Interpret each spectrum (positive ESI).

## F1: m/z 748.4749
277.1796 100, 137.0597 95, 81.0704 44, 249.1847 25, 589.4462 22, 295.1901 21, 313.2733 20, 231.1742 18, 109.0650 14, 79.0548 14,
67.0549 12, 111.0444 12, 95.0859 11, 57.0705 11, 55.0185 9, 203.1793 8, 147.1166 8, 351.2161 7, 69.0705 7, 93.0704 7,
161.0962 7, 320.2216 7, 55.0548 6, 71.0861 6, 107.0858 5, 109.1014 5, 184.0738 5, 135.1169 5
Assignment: Best ion formula, uncertain: C38H71NO11P+. Retention time: 15.0 min.
Fragment ions: 55.0185 C3H3O+; 55.0548 C4H7+; 57.0705 C4H9+; 67.0549 C5H7+; 69.0705 C5H9+; 71.0861 C5H11+; 79.0548 C6H7+; 81.0704 C6H9+; 93.0704 C7H9+; 95.0859 C7H11+; 107.0858 C8H11+; 109.0650 C7H9O+; 109.1014 C8H13+; 111.0444 C6H7O2+; 135.1169 C10H15+; 137.0597 C8H9O2+; 147.1166 C11H15+; 161.0962 C11H13O+; 184.0738 C5H15NO4P+; 203.1793 C15H23+; 231.1742 C16H23O+; 249.1847 C16H25O2+; 277.1796 C17H25O3+; 295.1901 C17H27O4+; 589.4462 C36H61O6+

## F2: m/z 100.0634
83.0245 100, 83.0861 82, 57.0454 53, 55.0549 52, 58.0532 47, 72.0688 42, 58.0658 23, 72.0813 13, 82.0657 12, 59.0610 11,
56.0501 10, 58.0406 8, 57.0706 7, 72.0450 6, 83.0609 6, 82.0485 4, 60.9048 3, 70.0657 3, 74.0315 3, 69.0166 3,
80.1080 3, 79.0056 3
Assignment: Precursor loses CO to 72.0688, C2H2O to 58.0532. Small ions: 83.0609 C4H7N2+, 72.0450 C3H6NO+, 59.0610 C2H7N2+, 58.0658 C3H8N+, 57.0454 C2H5N2+, 56.0501 C3H6N+, 55.0549 C4H7+. Retention time: 15.1 min.

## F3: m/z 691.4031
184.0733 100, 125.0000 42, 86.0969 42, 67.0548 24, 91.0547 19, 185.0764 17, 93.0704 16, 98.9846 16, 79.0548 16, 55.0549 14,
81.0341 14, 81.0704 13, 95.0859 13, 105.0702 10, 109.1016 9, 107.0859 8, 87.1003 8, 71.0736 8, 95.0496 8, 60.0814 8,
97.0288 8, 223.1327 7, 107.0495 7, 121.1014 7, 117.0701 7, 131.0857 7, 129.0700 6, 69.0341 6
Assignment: Small ions: 131.0857 C10H11+, 129.0700 C10H9+, 121.1014 C9H13+, 117.0701 C9H9+, 109.1016 C8H13+, 107.0859 C8H11+, 107.0495 C7H7O+, 105.0702 C8H9+, 97.0288 C5H5O2+, 95.0859 C7H11+, 95.0496 C6H7O+, 93.0704 C7H9+, 91.0547 C7H7+, 86.0969 C5H12N+, 81.0704 C6H9+, 81.0341 C5H5O+, 79.0548 C6H7+, 69.0341 C4H5O+, 67.0548 C5H7+, 60.0814 C3H10N+, 55.0549 C4H7+. Commonly read as 91.0547 (benzyl or tropylium), though other structures fit. Retention time: 15.0 min.

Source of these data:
Species: Arabidopsis thaliana
Mass spectrometer: Q Exactive
Run details: material: leaves; method: C18 reverse phase, positive ESI, Q Exactive; setting: far-red enriched light; time: 0 h after wounding; extract: methanol-water (1:1); genotype: wild type (Col); treatment: wounding
Data set: Athaliana WT mutant 0-6h positive mode
Accession: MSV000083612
